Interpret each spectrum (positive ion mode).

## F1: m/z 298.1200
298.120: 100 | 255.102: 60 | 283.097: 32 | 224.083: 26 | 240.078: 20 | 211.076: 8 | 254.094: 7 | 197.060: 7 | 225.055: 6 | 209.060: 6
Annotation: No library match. Tentative formulas, best first: C14H21NO4P+, score 0.65. Top candidate: [M+H]+ of C14H20NO4P. Assuming C14H21NO4P+: main product ions: 254.094 C12H17NO3P+, 240.078 C11H15NO3P+. Collision energy 27.5.

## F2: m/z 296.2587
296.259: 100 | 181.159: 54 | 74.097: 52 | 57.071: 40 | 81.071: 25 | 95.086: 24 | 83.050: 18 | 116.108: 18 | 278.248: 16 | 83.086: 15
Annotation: Ion C18H34NO2+, likely [M+H]+ of C18H33NO2; structure open. (p = 0.84). Collision energy 27.5.
Annotated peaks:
  57.071 C4H9+
  74.097 C4H12N+
  81.071 C6H9+
  83.050 C5H7O+
  83.086 C6H11+
  95.086 C7H11+
  116.108 C6H14NO+
  181.159 C12H21O+
  278.248 C18H32NO+ (H2O lost)
  296.259 C18H34NO2+ precursor

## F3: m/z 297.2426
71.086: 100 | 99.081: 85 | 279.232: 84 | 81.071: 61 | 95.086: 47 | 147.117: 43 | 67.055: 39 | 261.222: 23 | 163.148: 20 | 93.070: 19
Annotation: A weak lead: FA 18:2;O, C18H32O3, [M+H]+. (p = 0.59). Collision energy 27.5.
Annotated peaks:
  67.055 C5H7+
  71.086 C5H11+
  81.071 C6H9+
  93.070 C7H9+
  95.086 C7H11+
  99.081 C6H11O+
  147.117 C11H15+
  163.148 C12H19+
  261.222 C18H29O+ (2 H2O lost)
  279.232 C18H31O2+ (H2O lost)

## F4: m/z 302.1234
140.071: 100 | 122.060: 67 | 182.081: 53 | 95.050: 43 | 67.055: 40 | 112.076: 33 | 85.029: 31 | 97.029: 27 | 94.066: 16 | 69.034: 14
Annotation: Ion C13H20NO7+, likely [M+H]+ of C13H19NO7; structure open. (p = 0.85). Collision energy 27.5.
Annotated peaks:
  67.055 C5H7+
  69.034 C4H5O+
  85.029 C4H5O2+
  94.066 C6H8N+
  95.050 C6H7O+
  97.029 C5H5O2+
  112.076 C6H10NO+
  122.060 C7H8NO+
  140.071 C7H10NO2+
  182.081 C9H12NO3+
Possible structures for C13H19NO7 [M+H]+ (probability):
  CCC1=C(C)C(=O)N(C2OC(CO)C(O)C(O)C2O)C1=O: 0.39
  not listed: 0.61

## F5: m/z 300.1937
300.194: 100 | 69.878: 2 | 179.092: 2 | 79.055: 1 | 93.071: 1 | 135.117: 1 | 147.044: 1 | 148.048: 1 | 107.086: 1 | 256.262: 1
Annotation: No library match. No formula scored well. By mass alone: 135.117 C10H15+, 107.086 C8H11+, 93.071 C7H9+, 79.055 C6H7+. Collision energy 27.5.

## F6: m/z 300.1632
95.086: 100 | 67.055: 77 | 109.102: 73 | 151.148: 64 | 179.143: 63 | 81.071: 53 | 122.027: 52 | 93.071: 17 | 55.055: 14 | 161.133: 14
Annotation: Ion C15H26NO3S+, likely [M+H]+ of C15H25NO3S; structure open. (p = 0.86). Collision energy 27.5.
Annotated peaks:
  55.055 C4H7+
  67.055 C5H7+
  81.071 C6H9+
  93.071 C7H9+
  95.086 C7H11+
  109.102 C8H13+
  122.027 C3H8NO2S+
  151.148 C11H19+
  161.133 C12H17+
  179.143 C12H19O+

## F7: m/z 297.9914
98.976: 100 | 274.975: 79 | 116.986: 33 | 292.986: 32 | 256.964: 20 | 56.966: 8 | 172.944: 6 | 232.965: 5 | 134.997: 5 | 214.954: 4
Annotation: Likely inorganic or metal-containing ion. (p = 0.80). Collision energy 27.5.

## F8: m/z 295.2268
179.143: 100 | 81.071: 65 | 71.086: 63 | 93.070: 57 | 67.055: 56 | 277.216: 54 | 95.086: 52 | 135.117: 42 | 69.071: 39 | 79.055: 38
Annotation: A weak lead: FA 18:3;O, C18H30O3, [M+H]+. (p = 0.54). Collision energy 27.5.
Annotated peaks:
  67.055 C5H7+
  69.071 C5H9+
  71.086 C5H11+
  79.055 C6H7+
  81.071 C6H9+
  93.070 C7H9+
  95.086 C7H11+
  135.117 C10H15+
  179.143 C12H19O+
  277.216 C18H29O2+ (H2O lost)

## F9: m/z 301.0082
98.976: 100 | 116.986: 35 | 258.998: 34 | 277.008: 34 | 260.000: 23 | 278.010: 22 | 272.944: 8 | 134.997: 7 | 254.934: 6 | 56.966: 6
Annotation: Probably not a sample metabolite as such: calcium adduct ion, CaC13H11NO3S+. (p = 0.52). Collision energy 27.5.

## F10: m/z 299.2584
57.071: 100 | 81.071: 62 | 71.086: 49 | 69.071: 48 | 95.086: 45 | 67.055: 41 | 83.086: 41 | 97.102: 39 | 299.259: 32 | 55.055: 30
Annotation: Ion C18H35O3+, likely [M+H]+ of C18H34O3; structure open. Class: Fatty Acyls. (p = 0.83). Collision energy 27.5.
Annotated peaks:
  55.055 C4H7+
  57.071 C4H9+
  67.055 C5H7+
  69.071 C5H9+
  71.086 C5H11+
  81.071 C6H9+
  83.086 C6H11+
  95.086 C7H11+
  97.102 C7H13+
  299.259 C18H35O3+ precursor
Possible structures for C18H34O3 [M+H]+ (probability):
  9-Oxooctadecanoic acid, CCCCCCCCCC(=O)CCCCCCCC(=O)O: 0.46
  10-Oxooctadecanoic acid, CCCCCCCCC(=O)CCCCCCCCC(=O)O: 0.05
  FA 18:1+1O, CCCCCCCCC1OC1CCCCCCCC(=O)O: 0.04
  not listed: 0.45

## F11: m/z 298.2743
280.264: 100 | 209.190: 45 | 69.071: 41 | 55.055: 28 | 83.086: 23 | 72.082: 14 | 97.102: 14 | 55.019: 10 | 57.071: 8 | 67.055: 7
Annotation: Tentatively N-(2-hydroxy-2-methylpropyl)tetradec-2-enamide, CCCCCCCCCCCC=CC(=O)NCC(C)(C)O or a related isomer (C18H35NO2, [M+H]+). (p = 0.65). Collision energy 27.5.
Annotated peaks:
  55.019 C3H3O+
  55.055 C4H7+
  57.071 C4H9+
  67.055 C5H7+
  69.071 C5H9+
  72.082 C4H10N+
  83.086 C6H11+
  97.102 C7H13+
  209.190 C14H25O+ (C4H11NO lost)
  280.264 C18H34NO+ (H2O lost)
Possible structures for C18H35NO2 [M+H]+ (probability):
  N-(2-hydroxy-2-methylpropyl)tetradec-2-enamide, CCCCCCCCCCCC=CC(=O)NCC(C)(C)O: 0.65
  not listed: 0.35

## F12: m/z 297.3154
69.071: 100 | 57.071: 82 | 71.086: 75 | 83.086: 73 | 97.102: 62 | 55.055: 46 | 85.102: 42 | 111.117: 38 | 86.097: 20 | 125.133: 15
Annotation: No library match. No formula scored well. By mass alone: 125.133 C9H17+, 111.117 C8H15+, 97.102 C7H13+, 86.097 C5H12N+, 85.102 C6H13+, 83.086 C6H11+. Often a marker: 86.097 (leucine or isoleucine immonium); isomers are possible. Collision energy 27.5.

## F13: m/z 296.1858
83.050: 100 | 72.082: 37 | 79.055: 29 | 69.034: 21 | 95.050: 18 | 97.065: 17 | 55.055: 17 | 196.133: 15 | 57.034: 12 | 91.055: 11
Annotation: Tentatively timuramide B, CC1C=CC(C=CCCC=CC(=O)NCC(C)(C)O)OO1 or a related isomer (C16H25NO4, [M+H]+). (p = 0.50). Collision energy 27.5.
Annotated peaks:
  55.055 C4H7+
  57.034 C3H5O+
  69.034 C4H5O+
  72.082 C4H10N+
  79.055 C6H7+
  83.050 C5H7O+
  91.055 C7H7+
  95.050 C6H7O+
  97.065 C6H9O+
  196.133 C11H18NO2+
Possible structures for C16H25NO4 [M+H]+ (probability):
  timuramide B, CC1C=CC(C=CCCC=CC(=O)NCC(C)(C)O)OO1: 0.32
  not listed: 0.68

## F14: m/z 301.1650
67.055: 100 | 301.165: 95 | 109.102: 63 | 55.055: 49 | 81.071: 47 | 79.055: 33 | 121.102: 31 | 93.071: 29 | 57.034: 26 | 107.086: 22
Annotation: Tentatively bis(oxiran-2-ylmethyl) nonanedioate, O=C(CCCCCCCC(=O)OCC1CO1)OCC1CO1 (C15H24O6, [M+H]+). (p = 0.51). Collision energy 27.5.
Annotated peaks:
  55.055 C4H7+
  57.034 C3H5O+
  67.055 C5H7+
  79.055 C6H7+
  81.071 C6H9+
  93.071 C7H9+
  107.086 C8H11+
  109.102 C8H13+
  121.102 C9H13+
  301.165 C15H25O6+ precursor
Possible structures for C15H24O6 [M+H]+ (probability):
  bis(oxiran-2-ylmethyl) nonanedioate, O=C(CCCCCCCC(=O)OCC1CO1)OCC1CO1: 0.51
  not listed: 0.49

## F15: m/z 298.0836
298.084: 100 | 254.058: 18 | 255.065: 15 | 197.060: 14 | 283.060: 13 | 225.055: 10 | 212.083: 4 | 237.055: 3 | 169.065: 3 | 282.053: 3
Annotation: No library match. No formula scored well. Losses from the precursor: C3H2O3 to 212.083. Collision energy 27.5.

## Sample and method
Species named by the depositors: Zanthoxylum armatum
Acquired on: Q Exactive
Study: Reference metabolome of Zanthoxylum armatum, several tissues, redundant spectra removed
